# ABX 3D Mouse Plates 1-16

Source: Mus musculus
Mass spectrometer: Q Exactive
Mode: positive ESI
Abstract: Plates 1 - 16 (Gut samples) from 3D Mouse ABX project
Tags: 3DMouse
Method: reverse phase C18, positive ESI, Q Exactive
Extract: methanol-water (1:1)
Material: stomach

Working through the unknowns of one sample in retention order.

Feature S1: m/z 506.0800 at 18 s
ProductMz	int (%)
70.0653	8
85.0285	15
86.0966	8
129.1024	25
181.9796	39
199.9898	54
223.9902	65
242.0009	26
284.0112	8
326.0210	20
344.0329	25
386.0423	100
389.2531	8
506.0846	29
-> By mass alone: 129.1024 C6H13N2O+, 86.0966 C5H12N+, 85.0285 C4H5O2+, 70.0653 C4H8N+.

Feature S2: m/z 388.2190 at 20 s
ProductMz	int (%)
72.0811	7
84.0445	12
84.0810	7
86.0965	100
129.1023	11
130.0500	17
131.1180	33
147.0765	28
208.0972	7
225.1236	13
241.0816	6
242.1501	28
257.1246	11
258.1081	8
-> Tentatively Leu-Gln-Gln, CC(C)CC(N)C(=O)NC(CCC(N)=O)C(=O)NC(CCC(N)=O)C(=O)O or a related isomer (C16H29N5O6, [M+H]+). Class: Polypeptides.
Fragment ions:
  72.0811 C4H10N+
  84.0445 C4H6NO+
  84.0810 C5H10N+
  86.0965 C5H12N+
  129.1023 C6H13N2O+
  130.0500 C5H8NO3+
  131.1180 C6H15N2O+
  147.0765 C5H11N2O3+
  208.0972 C11H14NO3+
  225.1236 C11H17N2O3+
  241.0816 C10H13N2O5+
  242.1501 C11H20N3O3+
  257.1246 C10H17N4O4+
  258.1081 C10H16N3O5+
Candidates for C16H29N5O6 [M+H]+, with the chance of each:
  Leu-Gln-Gln, CC(C)CC(N)C(=O)NC(CCC(N)=O)C(=O)NC(CCC(N)=O)C(=O)O: 0.18
  not listed: 0.82

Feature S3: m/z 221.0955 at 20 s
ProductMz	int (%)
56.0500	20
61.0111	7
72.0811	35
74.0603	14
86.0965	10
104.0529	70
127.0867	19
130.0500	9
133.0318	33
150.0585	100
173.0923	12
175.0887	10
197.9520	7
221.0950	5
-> Tentatively Alanyl-methionine, CSCCC(NC(=O)C(C)N)C(=O)O or a related isomer (C8H16N2O3S, [M+H]+). Class: Carboxylic acids and derivatives.
Fragment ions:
  56.0500 C3H6N+
  61.0111 C2H5S+
  72.0811 C4H10N+
  74.0603 C3H8NO+
  86.0965 C5H12N+
  104.0529 C4H10NS+
  127.0867 C6H11N2O+ loss of C2H6O2S
  130.0500 C5H8NO3+ loss of C3H9NS
  133.0318 C5H9O2S+ loss of C3H8N2O
  150.0585 C5H12NO2S+ loss of C3H5NO
  173.0923 C7H13N2O3+ loss of CH4S
  221.0950 C8H17N2O3S+ (precursor)
Candidates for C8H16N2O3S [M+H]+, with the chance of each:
  Alanyl-methionine, CSCCC(NC(=O)C(C)N)C(=O)O: 0.55
  not listed: 0.45
